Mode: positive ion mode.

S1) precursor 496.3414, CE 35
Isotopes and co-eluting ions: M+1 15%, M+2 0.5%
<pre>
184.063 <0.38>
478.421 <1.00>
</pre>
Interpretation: Ion formula probably C24H51NO7P+. A better scan would help confirm this. Much of the strong signal is not assigned to this ion. RT = 90.0 min

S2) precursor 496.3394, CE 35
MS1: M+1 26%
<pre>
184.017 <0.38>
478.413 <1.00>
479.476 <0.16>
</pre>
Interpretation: Ion formula probably C24H51NO7P+. A better scan would help confirm this. Much of the strong signal is not assigned to this ion. RT = 88.8 min

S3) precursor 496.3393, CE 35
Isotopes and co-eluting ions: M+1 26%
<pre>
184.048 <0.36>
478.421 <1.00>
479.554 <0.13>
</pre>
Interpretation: Ion formula probably C24H51NO7P+. A better scan would help confirm this. Much of the strong signal is not assigned to this ion. RT = 88.7 min

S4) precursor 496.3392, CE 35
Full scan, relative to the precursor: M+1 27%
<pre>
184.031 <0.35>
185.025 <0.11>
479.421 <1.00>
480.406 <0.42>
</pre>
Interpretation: Ion formula probably C24H51NO7P+. A better scan would help confirm this. Much of the strong signal is not assigned to this ion. RT = 88.9 min

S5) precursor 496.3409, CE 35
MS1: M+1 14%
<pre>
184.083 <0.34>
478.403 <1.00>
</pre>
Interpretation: Ion formula probably C24H51NO7P+. Much of the strong signal is not assigned to this ion. RT = 88.2 min

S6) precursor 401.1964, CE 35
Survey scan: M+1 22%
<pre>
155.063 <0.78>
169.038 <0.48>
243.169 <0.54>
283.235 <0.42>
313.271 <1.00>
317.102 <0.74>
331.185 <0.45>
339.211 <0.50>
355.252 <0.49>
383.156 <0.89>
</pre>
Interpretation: No annotation. RT = 87.7 min

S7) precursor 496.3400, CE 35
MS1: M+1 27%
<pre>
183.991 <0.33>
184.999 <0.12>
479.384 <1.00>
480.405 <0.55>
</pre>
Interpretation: Ion formula probably C24H51NO7P+. A better scan would help confirm this. Much of the strong signal is not assigned to this ion. RT = 88.5 min

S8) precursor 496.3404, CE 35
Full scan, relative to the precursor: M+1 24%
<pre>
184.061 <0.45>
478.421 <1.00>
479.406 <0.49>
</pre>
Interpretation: Ion formula probably C24H51NO7P+. A better scan would help confirm this. Much of the strong signal is not assigned to this ion. RT = 88.4 min

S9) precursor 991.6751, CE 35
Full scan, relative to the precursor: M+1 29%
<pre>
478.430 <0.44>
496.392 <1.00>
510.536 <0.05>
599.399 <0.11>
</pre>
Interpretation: A weak lead: LPC 16:0, C24H50NO7P, [2M+H]+. This ion alone may not settle the call. Confidence 0.59. RT = 88.6 min

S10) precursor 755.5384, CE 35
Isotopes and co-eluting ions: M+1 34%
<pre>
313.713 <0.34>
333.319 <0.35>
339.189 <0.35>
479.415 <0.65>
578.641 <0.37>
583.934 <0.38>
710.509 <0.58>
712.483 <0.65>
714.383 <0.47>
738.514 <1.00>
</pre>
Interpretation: Losses from the precursor: NH3 to 738.514. RT = 89.4 min

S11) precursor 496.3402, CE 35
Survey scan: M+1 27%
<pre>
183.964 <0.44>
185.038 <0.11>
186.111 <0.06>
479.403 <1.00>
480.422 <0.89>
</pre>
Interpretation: Ion formula probably C24H51NO7P+. A better scan would help confirm this. Much of the strong signal is not assigned to this ion. RT = 88.5 min

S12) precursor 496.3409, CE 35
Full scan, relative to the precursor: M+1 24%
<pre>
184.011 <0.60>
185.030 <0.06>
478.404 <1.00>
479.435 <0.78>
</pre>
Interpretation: Ion formula probably C24H51NO7P+. A better scan would help confirm this. Much of the strong signal is not assigned to this ion. RT = 88.3 min

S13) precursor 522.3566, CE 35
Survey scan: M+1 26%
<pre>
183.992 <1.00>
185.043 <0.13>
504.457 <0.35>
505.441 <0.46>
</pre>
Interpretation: Ion formula C26H53NO7P+; adduct and structure open. A better scan would help confirm this. Confidence 0.90. RT = 89.7 min.
Assigned peaks: 183.992 C7H5O4P+•

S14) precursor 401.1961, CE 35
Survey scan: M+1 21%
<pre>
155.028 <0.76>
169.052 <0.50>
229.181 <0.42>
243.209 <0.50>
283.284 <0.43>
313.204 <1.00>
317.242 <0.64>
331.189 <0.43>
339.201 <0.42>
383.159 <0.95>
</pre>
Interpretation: No annotation. RT = 87.6 min

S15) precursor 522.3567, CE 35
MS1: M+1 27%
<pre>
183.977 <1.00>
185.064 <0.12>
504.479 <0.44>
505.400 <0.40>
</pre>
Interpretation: Ion formula probably C26H53NO7P+. A better scan would help confirm this. Confidence 0.88. RT = 89.8 min

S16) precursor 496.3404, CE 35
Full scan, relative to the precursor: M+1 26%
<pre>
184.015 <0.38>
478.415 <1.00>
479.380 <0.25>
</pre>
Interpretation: Ion formula probably C24H51NO7P+. A better scan would help confirm this. Much of the strong signal is not assigned to this ion. RT = 89.2 min

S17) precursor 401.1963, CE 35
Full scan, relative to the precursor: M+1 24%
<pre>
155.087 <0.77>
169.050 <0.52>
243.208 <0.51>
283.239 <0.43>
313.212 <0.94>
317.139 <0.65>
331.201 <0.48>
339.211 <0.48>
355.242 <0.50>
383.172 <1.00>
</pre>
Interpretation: Ion formula probably C23H29O6+. Much of the strong signal is not assigned to this ion. RT = 88.1 min

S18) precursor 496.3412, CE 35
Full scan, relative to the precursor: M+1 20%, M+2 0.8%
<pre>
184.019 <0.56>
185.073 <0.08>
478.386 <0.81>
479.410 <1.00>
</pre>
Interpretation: Ion formula probably C24H51NO7P+. A better scan would help confirm this. Much of the strong signal is not assigned to this ion. RT = 88.3 min

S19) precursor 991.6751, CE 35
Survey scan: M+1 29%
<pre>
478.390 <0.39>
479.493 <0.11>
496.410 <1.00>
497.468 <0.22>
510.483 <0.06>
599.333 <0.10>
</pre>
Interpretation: Ion formula probably C48H101N2O14P2+. This ion alone may not settle the call. RT = 88.6 min

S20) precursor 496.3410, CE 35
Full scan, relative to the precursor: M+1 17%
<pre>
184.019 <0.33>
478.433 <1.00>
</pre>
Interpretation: Ion formula probably C24H51NO7P+. A better scan would help confirm this. Much of the strong signal is not assigned to this ion. RT = 89.9 min

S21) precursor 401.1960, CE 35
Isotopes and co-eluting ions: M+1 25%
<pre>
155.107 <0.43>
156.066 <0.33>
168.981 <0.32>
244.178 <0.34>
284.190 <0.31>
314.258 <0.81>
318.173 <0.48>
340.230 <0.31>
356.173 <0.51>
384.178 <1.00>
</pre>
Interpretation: No annotation. RT = 88.0 min

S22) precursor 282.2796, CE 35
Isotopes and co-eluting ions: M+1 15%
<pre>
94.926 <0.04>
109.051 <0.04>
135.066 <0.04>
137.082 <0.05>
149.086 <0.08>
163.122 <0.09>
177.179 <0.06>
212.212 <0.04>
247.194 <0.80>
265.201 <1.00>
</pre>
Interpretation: Ion formula probably C18H36NO+. A better scan would help confirm this. Much of the strong signal is not assigned to this ion. RT = 89.4 min

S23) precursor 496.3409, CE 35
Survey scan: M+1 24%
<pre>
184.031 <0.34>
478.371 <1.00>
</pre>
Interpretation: Ion formula probably C24H51NO7P+. A better scan would help confirm this. Much of the strong signal is not assigned to this ion. RT = 89.6 min

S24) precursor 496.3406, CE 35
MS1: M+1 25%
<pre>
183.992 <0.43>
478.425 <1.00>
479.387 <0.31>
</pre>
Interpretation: Ion formula probably C24H51NO7P+. A better scan would help confirm this. Much of the strong signal is not assigned to this ion. RT = 89.3 min

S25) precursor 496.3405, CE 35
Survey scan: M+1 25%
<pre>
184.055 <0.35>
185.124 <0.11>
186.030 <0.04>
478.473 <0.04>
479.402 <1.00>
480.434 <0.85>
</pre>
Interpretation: Ion formula probably C24H51NO7P+. A better scan would help confirm this. Much of the strong signal is not assigned to this ion. RT = 89.3 min

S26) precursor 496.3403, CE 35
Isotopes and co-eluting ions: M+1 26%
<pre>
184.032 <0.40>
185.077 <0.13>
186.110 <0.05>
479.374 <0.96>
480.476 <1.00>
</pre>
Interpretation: Ion formula probably C24H51NO7P+. A better scan would help confirm this. Much of the strong signal is not assigned to this ion. RT = 88.5 min

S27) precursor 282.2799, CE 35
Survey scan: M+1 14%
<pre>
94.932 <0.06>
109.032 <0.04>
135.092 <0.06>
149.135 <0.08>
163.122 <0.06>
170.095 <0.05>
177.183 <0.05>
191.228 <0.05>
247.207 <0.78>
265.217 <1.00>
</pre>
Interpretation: Ion formula probably C18H36NO+. A better scan would help confirm this. Much of the strong signal is not assigned to this ion. RT = 89.5 min

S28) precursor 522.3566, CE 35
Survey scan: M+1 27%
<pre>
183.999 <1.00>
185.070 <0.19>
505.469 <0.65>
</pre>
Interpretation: Ion formula C26H53NO7P+; adduct and structure open. A better scan would help confirm this. RT = 89.8 min

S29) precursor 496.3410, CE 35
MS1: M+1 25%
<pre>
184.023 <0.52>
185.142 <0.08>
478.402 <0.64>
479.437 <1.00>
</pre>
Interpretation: Ion formula probably C24H51NO7P+. A better scan would help confirm this. Much of the strong signal is not assigned to this ion. RT = 89.6 min

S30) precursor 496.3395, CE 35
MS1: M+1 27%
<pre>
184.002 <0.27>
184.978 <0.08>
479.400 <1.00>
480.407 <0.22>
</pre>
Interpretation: Ion formula probably C24H51NO7P+. Much of the strong signal is not assigned to this ion. RT = 89.0 min

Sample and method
Listed for the study as a whole: Petroselinum crispum, blank sample
MS platform: LTQ-FT (Thermo Fisher Scientific)
Sample: organism: Petroselinum crispum; treatment: cultivation shelf grown; tissue: root; cultivar: Paramount
Data set: LC-MS analysis of parsley
